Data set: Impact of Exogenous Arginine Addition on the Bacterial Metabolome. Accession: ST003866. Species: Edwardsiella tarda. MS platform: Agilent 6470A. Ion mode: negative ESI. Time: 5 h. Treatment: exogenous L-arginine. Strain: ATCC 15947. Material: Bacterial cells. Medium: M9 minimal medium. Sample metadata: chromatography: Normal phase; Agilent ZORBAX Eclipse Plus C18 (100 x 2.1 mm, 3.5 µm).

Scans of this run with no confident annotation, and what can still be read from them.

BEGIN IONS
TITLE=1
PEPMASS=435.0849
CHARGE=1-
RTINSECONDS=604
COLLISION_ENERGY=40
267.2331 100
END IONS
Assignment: Reads as multiply charged ion. This ion alone may not settle the call. The spectrum may be mixed.

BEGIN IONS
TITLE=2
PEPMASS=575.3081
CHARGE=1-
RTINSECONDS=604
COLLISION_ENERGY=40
78.9579 54 O3P-
96.9686 7 H2O4P-
116.9275 48
152.9950 100 C3H6O5P-
217.7942 3
217.8320 14
217.8700 4
222.0544 3
267.2329 72
268.2368 6
307.0711 12
421.2383 11 C23H36NO4P-•
464.2824 9
575.3091 42 C27H48N2O9P- precursor
END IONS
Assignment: Best ion formula, uncertain: C27H48N2O9P-.

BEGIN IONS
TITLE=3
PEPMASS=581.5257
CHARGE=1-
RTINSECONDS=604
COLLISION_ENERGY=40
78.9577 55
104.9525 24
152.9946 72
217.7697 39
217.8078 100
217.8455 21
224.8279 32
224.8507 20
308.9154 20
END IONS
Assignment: Reads as inorganic or metal-containing ion.
